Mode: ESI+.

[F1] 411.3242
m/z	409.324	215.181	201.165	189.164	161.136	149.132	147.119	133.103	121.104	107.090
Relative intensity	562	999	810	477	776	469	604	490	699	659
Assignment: The ion is C28H43O2+. A better scan would help confirm this. Much of the strong signal is not assigned to this ion. tR 434 s.

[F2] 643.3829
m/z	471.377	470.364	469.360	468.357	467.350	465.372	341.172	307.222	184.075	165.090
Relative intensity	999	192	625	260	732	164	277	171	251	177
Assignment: Best ion formula, uncertain: C35H56NaO9+. A better scan would help confirm this. tR 417 s.
Chance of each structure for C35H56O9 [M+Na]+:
- CC(=O)OCC(CCCC(C)C1CCC2C3C(OC(C)=O)CC4CC(OC(C)=O)CCC4(C)C3CC(O)C12C)COC(C)=O 0.22
- not listed 0.78
Assigned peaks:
- 467.350 C29H48NaO3+
- 341.172 C19H26NaO4+

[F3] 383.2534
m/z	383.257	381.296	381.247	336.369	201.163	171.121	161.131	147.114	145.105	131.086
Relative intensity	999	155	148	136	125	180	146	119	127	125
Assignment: Best ion formula, uncertain: C25H35O3+. A better scan would help confirm this. Much of the strong signal is not assigned to this ion. tR 419 s.

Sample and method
Source given for the study: animalia
Acquired on: maXis
Preparation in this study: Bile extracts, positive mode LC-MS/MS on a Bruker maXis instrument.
Method: positive mode LC-MS/MS, maXis
Material: bile
Dataset: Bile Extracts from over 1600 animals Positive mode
